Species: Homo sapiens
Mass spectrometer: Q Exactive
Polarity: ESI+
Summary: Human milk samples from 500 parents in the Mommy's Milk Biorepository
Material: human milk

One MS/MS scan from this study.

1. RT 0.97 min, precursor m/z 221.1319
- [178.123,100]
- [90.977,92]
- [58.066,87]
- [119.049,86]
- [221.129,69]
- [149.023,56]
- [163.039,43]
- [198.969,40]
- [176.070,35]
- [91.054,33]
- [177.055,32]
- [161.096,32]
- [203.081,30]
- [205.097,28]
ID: By mass alone: 91.054 C7H7+, 58.066 C3H8N+. Possible markers: 91.054 (benzyl or tropylium). No formula scored well. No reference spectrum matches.
